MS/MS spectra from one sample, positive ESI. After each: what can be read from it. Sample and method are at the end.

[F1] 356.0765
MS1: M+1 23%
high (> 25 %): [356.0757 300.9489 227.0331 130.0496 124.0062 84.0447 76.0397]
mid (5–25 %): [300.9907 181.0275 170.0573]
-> [M+H]+ of C10H17N3O9S; probably Glutathionesulfonic acid, NC(CCC(=O)NC(CS(=O)(=O)O)C(=O)NCC(=O)O)C(=O)O or a near isomer. Elutes at 1.9 min. Energy setting: 40.
Possible structures for C10H17N3O9S [M+H]+ (probability): Glutathionesulfonic acid, NC(CCC(=O)NC(CS(=O)(=O)O)C(=O)NCC(=O)O)C(=O)O (0.72); something else (0.28)
Peak formulas, by exact mass: 356.0757 C10H18N3O9S+ precursor; 227.0331 C5H11N2O6S+ (loss of C5H7NO3); 170.0573 C6H8N3O3+ (loss of C4H10O6S); 130.0496 C5H8NO3+; 124.0062 C2H6NO3S+; 84.0447 C4H6NO+; 76.0397 C2H6NO2+

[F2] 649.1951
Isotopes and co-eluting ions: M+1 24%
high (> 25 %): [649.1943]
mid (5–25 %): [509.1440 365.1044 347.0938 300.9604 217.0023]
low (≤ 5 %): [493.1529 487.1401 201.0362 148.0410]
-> Best ion formula, uncertain: C25H38NaO18+. A better scan would help confirm this. Elutes at 2.0 min. Energy setting: 40.

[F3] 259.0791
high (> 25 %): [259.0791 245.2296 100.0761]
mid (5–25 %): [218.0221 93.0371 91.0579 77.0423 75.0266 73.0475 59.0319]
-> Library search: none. Formula: undetermined. Small ions: 100.0761 C5H10NO+. The spectrum may be mixed. Elutes at 2.0 min. Energy setting: 40.

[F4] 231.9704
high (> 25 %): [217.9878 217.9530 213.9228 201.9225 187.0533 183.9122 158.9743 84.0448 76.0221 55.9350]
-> Reads as inorganic or metal-containing ion. The spectrum may be mixed. Elutes at 2.0 min. Energy setting: 40.

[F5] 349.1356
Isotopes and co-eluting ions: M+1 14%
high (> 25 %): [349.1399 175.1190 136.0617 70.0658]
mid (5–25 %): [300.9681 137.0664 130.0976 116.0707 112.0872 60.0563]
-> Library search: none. Ranked ion formulas (unconfirmed): C12H21N4O8+ 0.55. Top candidate: [M+H]+ of C12H20N4O8. Under C12H21N4O8+: fragments: 175.1190 C6H15N4O2+, 136.0617 C4H10NO4+, 130.0976 C5H12N3O+, 116.0707 C5H10NO2+, 112.0872 C5H10N3+, 70.0658 C4H8N+. Elutes at 2.0 min. Energy setting: 40.

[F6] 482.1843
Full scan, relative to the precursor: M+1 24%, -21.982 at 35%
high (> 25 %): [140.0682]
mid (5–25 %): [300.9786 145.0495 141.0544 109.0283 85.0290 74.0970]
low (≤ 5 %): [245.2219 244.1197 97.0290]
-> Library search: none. Ranked ion formulas (unconfirmed): C17H33NNaO13+ 0.75. Top candidate: [M+Na]+ of C17H33NO13. Under C17H33NNaO13+: main product ions: 244.1197 C11H18NO5+, 145.0495 C6H9O4+, 141.0544 C7H9O3+, 140.0682 C5H11NNaO2+, 109.0283 C6H5O2+, 97.0290 C5H5O2+, 85.0290 C4H5O2+, 74.0970 C4H12N+. Elutes at 2.0 min. Energy setting: 40.

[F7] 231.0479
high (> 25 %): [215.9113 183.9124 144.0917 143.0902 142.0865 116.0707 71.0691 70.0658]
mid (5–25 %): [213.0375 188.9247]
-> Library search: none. Formula: undetermined. The spectrum may be mixed. Elutes at 2.0 min. Energy setting: 40.

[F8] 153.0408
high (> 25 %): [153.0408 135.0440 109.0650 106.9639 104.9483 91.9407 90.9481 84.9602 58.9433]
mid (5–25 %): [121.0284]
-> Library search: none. Formula: undetermined. The spectrum may be mixed. Elutes at 2.0 min. Energy setting: 40.

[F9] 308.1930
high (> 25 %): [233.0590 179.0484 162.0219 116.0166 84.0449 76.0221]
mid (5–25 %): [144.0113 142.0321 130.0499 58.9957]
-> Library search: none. Formula: undetermined. Small ions: 130.0499 C5H8NO3+, 84.0449 C4H6NO+. Often a marker: 84.0449 (glutamate or glutamine fragment); isomers are possible. The spectrum may be mixed. Elutes at 2.0 min. Energy setting: 40.

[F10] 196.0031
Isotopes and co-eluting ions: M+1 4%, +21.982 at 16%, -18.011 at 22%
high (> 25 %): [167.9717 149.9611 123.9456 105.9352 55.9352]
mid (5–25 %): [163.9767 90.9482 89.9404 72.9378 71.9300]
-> Reads as inorganic or metal-containing ion. Elutes at 2.0 min. Energy setting: 40.

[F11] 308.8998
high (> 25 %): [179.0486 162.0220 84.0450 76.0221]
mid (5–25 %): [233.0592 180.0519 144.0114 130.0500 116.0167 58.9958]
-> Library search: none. Formula: undetermined. Small ions: 84.0450 C4H6NO+. Often a marker: 84.0450 (glutamate or glutamine fragment); isomers are possible. The spectrum may be mixed. Elutes at 2.0 min. Energy setting: 40.

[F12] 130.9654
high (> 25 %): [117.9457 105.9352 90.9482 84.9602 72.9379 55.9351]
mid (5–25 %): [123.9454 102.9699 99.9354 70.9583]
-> Reads as inorganic or metal-containing ion. The spectrum may be mixed. Elutes at 2.0 min. Energy setting: 40.

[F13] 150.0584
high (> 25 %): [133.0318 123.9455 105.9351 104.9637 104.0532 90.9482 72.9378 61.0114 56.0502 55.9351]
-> Composition C5H12NO2S+; not identified further. Much of the strong signal is not assigned to this ion. The spectrum may be mixed. Elutes at 2.0 min. Energy setting: 40.

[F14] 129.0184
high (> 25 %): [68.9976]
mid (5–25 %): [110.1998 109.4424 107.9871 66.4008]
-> Composition C5H5O4+; not identified further. A better scan would help confirm this. The spectrum may be mixed. Elutes at 2.0 min. Energy setting: 40.
Peak formulas, by exact mass: 68.9976 C3HO2+ (loss of C2H4O2)

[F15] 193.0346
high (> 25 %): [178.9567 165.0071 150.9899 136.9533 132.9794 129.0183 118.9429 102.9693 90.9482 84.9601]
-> Composition C6H9O7+; not identified further. Much of the strong signal is not assigned to this ion. The spectrum may be mixed. Elutes at 2.0 min. Energy setting: 40.

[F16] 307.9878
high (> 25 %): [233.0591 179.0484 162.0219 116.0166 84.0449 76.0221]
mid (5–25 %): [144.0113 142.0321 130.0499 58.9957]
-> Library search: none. Formula: undetermined. Small ions: 84.0449 C4H6NO+. Often a marker: 84.0449 (glutamate or glutamine fragment); isomers are possible. The spectrum may be mixed. Elutes at 2.0 min. Energy setting: 40.

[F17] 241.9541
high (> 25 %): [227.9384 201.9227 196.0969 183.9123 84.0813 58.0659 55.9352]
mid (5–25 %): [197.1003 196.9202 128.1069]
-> Probably not a sample metabolite as such: iron adduct ion, FeC4H10O6S+. The spectrum may be mixed. Elutes at 2.0 min. Energy setting: 40.

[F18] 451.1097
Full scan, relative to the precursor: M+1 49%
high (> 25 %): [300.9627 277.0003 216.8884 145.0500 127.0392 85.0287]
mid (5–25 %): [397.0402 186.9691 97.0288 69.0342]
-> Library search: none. Formula: undetermined. Small ions: 97.0288 C5H5O2+, 85.0287 C4H5O2+, 69.0342 C4H5O+. Elutes at 2.0 min. Energy setting: 40.

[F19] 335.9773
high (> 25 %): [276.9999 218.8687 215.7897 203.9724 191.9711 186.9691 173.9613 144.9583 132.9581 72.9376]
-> Reads as inorganic or metal-containing ion. Elutes at 2.0 min. Energy setting: 40.

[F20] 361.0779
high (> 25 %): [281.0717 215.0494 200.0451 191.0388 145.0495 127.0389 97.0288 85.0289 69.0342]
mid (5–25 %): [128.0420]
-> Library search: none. Formula: undetermined. Small ions: 97.0288 C5H5O2+, 85.0289 C4H5O2+, 69.0342 C4H5O+. The spectrum may be mixed. Elutes at 2.0 min. Energy setting: 40.

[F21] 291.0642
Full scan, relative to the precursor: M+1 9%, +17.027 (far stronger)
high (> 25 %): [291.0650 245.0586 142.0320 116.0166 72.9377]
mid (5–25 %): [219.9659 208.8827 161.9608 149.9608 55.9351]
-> Best ion formula, uncertain: C10H15N2O6S+. Elutes at 2.0 min. Energy setting: 40.

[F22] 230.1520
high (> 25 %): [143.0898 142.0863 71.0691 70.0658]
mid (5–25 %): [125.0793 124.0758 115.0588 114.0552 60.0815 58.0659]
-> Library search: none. Formula: undetermined. Small ions: 114.0552 C5H8NO2+, 70.0658 C4H8N+, 60.0815 C3H10N+, 58.0659 C3H8N+. Often a marker: 70.0658 (proline immonium); isomers are possible. The spectrum may be mixed. Elutes at 2.1 min. Energy setting: 40.

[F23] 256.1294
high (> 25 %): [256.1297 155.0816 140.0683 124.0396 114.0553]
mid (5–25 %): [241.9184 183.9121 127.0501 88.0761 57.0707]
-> Composition C11H18N3O4+; not identified further. Class: Carboxylic acids and derivatives. A better scan would help confirm this. The spectrum may be mixed. Elutes at 2.1 min. Energy setting: 40.
Peak formulas, by exact mass: 256.1297 C11H18N3O4+ precursor; 155.0816 C7H11N2O2+ (loss of C4H7NO2); 127.0501 C5H7N2O2+ (loss of C6H11NO2); 124.0396 C6H6NO2+ (loss of C5H12N2O2); 114.0553 C5H8NO2+ (loss of C6H10N2O2); 88.0761 C4H10NO+ (loss of C7H8N2O3); 57.0707 C4H9+ (loss of C7H9N3O4)

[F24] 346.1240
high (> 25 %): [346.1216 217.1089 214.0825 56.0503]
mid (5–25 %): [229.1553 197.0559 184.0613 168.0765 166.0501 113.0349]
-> [M+H]+ of C13H19N3O8, probably 3-(3-amino-3-carboxypropyl)uridine, NC(CCn1c(=O)ccn(C2OC(CO)C(O)C2O)c1=O)C(=O)O. Class: Pyrimidine nucleosides. The spectrum may be mixed. Elutes at 2.1 min. Energy setting: 40.
Possible structures for C13H19N3O8 [M+H]+ (probability): 3-(3-amino-3-carboxypropyl)uridine, NC(CCn1c(=O)ccn(C2OC(CO)C(O)C2O)c1=O)C(=O)O (0.70); NCCC(C(=O)O)n1c(=O)ccn(C2OC(CO)C(O)C2O)c1=O (0.03); something else (0.27)
Peak formulas, by exact mass: 346.1216 C13H20N3O8+ precursor; 214.0825 C8H12N3O4+ (piece *n1ccc(=O)n(CCC(N)C(=O)O)c1=O); 197.0559 C8H9N2O4+ (loss of C5H11NO4); 184.0613 C8H10NO4+ (loss of C5H10N2O4); 168.0765 C7H10N3O2+ (loss of C6H10O6); 166.0501 C8H8NO3+ (loss of C5H12N2O5); 113.0349 C4H5N2O2+; 56.0503 C3H6N+

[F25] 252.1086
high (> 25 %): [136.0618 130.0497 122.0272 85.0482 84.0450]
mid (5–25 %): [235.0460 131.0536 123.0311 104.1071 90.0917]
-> Best ion formula, uncertain: C10H14N5O3+. A better scan would help confirm this. The spectrum may be mixed. Elutes at 2.1 min. Energy setting: 40.
Possible structures for C10H13N5O3 [M+H]+ (probability): cordycepin, Nc1ncnc2c1ncn2C1OC(CO)CC1O (0.08); Oxetanocin A, Nc1ncnc2c1ncn2C1OC(CO)C1CO (0.04); something else (0.88)
Peak formulas, by exact mass: 136.0618 C5H6N5+ (loss of C5H8O3); 130.0497 C5H8NO3+ (loss of C5H6N4); 123.0311 C4H3N4O+ (loss of C6H11NO2); 84.0450 C4H6NO+ (loss of C6H8N4O2)

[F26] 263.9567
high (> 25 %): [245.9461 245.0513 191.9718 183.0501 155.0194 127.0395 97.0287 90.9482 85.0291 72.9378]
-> Reads as inorganic or metal-containing ion. A better scan would help confirm this. The spectrum may be mixed. Elutes at 2.1 min. Energy setting: 40.

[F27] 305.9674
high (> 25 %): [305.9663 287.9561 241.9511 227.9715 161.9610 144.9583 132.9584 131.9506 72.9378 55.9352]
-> Reads as inorganic or metal-containing ion. The spectrum may be mixed. Elutes at 2.1 min. Energy setting: 40.

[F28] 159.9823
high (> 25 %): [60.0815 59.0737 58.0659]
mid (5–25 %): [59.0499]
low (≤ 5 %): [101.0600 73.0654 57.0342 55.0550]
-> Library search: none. Formula: undetermined. The spectrum may be mixed. Elutes at 2.1 min. Energy setting: 40.

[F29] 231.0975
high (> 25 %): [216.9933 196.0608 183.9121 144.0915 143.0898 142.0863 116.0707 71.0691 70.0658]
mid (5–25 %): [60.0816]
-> Tentatively Aspartyl-proline, NC(CC(=O)O)C(=O)N1CCCC1C(=O)O or a related isomer (C9H14N2O5, [M+H]+). The spectrum may be mixed. Elutes at 2.1 min. Energy setting: 40.

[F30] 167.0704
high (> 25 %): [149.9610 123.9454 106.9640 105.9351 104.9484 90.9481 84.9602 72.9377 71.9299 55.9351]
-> Reads as inorganic or metal-containing ion. The spectrum may be mixed. Elutes at 2.1 min. Energy setting: 40.

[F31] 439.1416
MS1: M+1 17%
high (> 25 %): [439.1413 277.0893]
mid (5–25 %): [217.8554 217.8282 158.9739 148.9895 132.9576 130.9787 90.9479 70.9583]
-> Best ion formula, uncertain: C15H28NaO13+. A better scan would help confirm this. Elutes at 2.1 min. Energy setting: 40.

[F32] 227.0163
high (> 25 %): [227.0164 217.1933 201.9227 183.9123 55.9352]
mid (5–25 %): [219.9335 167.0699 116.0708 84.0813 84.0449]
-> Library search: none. Formula: undetermined. The spectrum may be mixed. Elutes at 2.1 min. Energy setting: 40.

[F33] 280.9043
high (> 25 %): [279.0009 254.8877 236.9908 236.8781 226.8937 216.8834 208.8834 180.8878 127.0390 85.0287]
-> Reads as inorganic or metal-containing ion. A better scan would help confirm this. The spectrum may be mixed. Elutes at 2.1 min. Energy setting: 40.

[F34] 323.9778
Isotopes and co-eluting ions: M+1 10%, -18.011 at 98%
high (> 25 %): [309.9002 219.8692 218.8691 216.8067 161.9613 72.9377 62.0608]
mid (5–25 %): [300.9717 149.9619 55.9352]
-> Reads as inorganic or metal-containing ion. Elutes at 2.1 min. Energy setting: 40.

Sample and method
Species: Triticum aestivum
Mass spectrometer: Thermo Q Exactive HF-X Orbitrap
Method: positive polarity, C18
Strain: Zhengmai 7698
Material: grain
Extract: 80% methanol
Run details: cultivar: ZM7698; chromatography: Reversed phase; Thermo Hypersil GOLD C18 (100 x 2.1mm, 1.9um)
Project: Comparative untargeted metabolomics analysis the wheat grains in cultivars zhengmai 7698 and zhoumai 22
